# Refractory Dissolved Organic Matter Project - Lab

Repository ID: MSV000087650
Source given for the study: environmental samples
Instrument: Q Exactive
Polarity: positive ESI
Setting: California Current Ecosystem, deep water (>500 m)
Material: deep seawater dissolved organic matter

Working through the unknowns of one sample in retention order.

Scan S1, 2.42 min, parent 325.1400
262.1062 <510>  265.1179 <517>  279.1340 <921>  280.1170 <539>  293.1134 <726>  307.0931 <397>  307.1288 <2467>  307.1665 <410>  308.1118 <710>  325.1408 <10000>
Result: Neutral losses: NH3 to 308.1118, H2O to 307.1288, CH4O to 293.1134, CH2O2 to 279.1340. No formula scored well. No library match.

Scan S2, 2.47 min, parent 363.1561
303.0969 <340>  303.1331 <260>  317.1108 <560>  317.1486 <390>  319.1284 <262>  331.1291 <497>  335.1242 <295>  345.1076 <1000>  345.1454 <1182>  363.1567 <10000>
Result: Neutral losses: H2O to 345.1454, C2H4 to 335.1242, CH4O to 331.1291, C2H4O2 to 303.1331. No formula scored well. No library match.

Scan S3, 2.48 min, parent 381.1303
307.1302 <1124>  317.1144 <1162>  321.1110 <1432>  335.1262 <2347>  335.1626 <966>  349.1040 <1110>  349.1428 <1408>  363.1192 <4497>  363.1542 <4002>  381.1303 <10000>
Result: Reads as metal adduct ion. (p = 0.64)

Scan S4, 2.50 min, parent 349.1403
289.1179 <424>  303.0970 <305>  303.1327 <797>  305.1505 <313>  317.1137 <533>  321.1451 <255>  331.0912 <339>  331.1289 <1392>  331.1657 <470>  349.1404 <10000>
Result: Neutral losses: H2O to 331.1289, CH4O to 317.1137, CO2 to 305.1505, C2H4O2 to 289.1179. No formula scored well. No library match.

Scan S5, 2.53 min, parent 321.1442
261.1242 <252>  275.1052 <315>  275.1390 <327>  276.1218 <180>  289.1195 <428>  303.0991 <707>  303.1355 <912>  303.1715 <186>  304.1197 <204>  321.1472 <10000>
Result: Neutral losses: CH3NO to 276.1218, CH2O2 to 275.1390. No formula scored well. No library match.

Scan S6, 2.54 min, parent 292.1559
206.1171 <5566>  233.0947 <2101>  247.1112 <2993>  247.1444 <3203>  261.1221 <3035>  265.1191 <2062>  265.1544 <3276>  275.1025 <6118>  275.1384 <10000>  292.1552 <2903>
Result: No formula scored well. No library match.

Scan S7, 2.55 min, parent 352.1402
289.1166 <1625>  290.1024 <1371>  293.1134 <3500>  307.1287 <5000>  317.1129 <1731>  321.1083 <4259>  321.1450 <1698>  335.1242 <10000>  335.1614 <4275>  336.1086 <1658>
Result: Reads as metal adduct ion. (p = 0.62)

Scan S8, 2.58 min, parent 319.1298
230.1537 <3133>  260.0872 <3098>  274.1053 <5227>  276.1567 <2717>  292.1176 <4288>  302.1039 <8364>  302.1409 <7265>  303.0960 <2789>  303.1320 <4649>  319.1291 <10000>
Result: Reads as calcium adduct ion (CaC13H24N2O3Na+). (p = 0.55)

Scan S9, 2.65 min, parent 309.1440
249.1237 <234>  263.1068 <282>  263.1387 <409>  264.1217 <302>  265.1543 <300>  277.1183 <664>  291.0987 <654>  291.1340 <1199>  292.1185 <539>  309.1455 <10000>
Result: Neutral losses: H2O to 291.1340, CH4O to 277.1183, CH3NO to 264.1217, CH2O2 to 263.1387. No formula scored well. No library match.

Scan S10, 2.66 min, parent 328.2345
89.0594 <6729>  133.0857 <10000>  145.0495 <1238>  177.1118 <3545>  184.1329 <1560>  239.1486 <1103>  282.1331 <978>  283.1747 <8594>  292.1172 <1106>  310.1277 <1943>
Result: Fragments with one fitting formula: 89.0594 C4H9O2+. No formula scored well. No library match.

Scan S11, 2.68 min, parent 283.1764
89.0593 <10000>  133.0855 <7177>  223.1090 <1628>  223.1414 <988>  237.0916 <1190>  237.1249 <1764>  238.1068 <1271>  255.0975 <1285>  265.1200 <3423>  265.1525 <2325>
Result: Fragments with one fitting formula: 133.0855 C6H13O3+, 89.0593 C4H9O2+. No formula scored well. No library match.

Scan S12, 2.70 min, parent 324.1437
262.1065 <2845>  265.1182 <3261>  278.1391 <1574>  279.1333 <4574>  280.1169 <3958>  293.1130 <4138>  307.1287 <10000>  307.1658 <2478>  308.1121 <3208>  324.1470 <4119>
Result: Tentative composition C16H22NO6+. This spectrum alone may not be enough to confirm it.

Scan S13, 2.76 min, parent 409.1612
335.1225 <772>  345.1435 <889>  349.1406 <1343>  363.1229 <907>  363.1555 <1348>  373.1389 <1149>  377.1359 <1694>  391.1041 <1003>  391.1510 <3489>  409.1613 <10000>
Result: Neutral losses: 2 H2O to 373.1389, CH2O2 to 363.1555, CH2O2 + H2O to 345.1435. No formula scored well. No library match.

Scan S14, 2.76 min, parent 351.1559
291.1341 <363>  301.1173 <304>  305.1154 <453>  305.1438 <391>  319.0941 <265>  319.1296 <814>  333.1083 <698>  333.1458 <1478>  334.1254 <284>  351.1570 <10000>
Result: Tentative composition C20H24NaO4+. This scan alone may not settle the call.

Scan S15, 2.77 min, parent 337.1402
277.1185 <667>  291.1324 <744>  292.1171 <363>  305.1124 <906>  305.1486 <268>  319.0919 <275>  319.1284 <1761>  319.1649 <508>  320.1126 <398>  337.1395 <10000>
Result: Tentative composition C16H21N2O6+. (p = 0.81).
Fragment ions: m/z 291.1324 C15H19N2O4+ loss of CH2O2 | m/z 292.1171 C15H18NO5+ loss of CH3NO | m/z 305.1124 C15H17N2O5+ loss of CH4O | m/z 319.1284 C16H19N2O5+ loss of H2O | m/z 337.1395 precursor

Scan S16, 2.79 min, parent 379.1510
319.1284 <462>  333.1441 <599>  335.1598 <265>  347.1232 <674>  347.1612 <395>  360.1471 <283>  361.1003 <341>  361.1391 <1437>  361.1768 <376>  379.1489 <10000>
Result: Ion C21H24NaO5+, likely [M+Na]+ of C21H24O5; structure open. This scan alone may not settle the call. (p = 0.73).
Fragment ions: m/z 319.1284 C19H20NaO3+ loss of C2H4O2 | m/z 333.1441 C20H22NaO3+ loss of CH2O2 | m/z 335.1598 C20H24NaO3+ loss of CO2 | m/z 347.1232 C20H20NaO4+ loss of CH4O | m/z 361.1391 C21H22NaO4+ loss of H2O | m/z 379.1489 precursor

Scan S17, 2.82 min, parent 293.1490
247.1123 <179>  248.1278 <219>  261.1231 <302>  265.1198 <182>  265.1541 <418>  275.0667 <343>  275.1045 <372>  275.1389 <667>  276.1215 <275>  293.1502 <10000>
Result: Neutral losses: NH3 to 276.1215, H2O to 275.1389, CO to 265.1541, CH4O to 261.1231. No formula scored well. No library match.

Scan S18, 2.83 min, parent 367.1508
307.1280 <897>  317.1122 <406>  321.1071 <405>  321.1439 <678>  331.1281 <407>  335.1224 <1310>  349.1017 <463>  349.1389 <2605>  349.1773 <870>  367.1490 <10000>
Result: Tentative composition C20H24NaO5+. This scan alone may not settle the call.

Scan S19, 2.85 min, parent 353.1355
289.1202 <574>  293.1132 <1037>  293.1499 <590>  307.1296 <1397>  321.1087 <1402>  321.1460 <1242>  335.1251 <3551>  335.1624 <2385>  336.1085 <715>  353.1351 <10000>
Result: Neutral losses: H2O to 335.1251, CH4O to 321.1087, CH2O2 to 307.1296, C2H4O2 to 293.1132. No formula scored well. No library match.

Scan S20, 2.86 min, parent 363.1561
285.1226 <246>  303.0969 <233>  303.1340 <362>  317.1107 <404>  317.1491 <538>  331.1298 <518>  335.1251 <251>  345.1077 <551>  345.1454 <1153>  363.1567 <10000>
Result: Neutral losses: H2O to 345.1454, CH4O to 331.1298, CH2O2 to 317.1491, C2H4O2 to 303.1340. No formula scored well. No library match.

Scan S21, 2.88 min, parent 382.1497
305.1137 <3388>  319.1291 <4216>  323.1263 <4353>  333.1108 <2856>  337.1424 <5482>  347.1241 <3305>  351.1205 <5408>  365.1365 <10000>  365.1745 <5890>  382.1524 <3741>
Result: Reads as metal adduct ion. (p = 0.73)

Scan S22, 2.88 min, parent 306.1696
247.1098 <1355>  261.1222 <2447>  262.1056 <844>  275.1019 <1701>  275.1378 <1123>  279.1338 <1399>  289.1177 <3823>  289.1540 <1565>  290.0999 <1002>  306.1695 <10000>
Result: No formula scored well. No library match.

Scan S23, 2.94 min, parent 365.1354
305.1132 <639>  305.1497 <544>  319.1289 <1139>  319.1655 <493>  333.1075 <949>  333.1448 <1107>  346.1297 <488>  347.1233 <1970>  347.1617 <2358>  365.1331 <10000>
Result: Neutral losses: H2O to 347.1233, CH4O to 333.1075, CH2O2 to 319.1289, C2H4O2 to 305.1132. No formula scored well. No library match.

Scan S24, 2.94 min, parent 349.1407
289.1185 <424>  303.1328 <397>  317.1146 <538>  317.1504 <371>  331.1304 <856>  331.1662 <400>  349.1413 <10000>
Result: Tentative composition C20H22NaO4+. This ion alone may not settle the call.

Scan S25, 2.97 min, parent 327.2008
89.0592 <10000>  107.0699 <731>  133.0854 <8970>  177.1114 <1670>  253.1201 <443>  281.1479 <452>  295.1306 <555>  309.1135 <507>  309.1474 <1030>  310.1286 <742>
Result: Ranked ion formulas (unconfirmed): C14H31O8+, score 0.51. The first would be C14H30O8 as [M+H]+. If C14H31O8+: main product ions: 177.1114 C8H17O4+, 133.0854 C6H13O3+, 107.0699 C4H11O3+, 89.0592 C4H9O2+. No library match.

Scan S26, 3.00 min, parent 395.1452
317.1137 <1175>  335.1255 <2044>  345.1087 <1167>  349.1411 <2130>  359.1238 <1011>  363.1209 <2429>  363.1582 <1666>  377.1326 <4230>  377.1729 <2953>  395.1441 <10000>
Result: Tentative composition C21H24NaO6+. This scan alone may not settle the call.

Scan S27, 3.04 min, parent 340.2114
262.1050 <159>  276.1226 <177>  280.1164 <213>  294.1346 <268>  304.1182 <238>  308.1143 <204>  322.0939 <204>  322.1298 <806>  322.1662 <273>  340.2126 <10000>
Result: Reads as calcium adduct ion (CaC12H34N3O5+). (p = 0.52)

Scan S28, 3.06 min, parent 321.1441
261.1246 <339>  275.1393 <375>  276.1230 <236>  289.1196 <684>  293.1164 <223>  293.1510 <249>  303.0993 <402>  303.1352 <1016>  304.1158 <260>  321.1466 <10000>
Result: Neutral losses: NH3 to 304.1158, CH3NO to 276.1230. No formula scored well. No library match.

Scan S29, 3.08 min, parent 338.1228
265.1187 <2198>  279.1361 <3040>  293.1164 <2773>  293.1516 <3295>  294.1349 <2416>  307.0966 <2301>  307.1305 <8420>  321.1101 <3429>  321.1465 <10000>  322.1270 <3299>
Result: Tentative composition C16H20NO7+. This ion alone may not settle the call.

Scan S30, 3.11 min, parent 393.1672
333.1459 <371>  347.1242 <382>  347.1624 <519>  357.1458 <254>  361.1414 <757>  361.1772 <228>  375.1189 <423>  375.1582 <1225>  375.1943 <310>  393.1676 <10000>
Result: Tentative composition C22H26NaO5+. This scan alone may not settle the call.
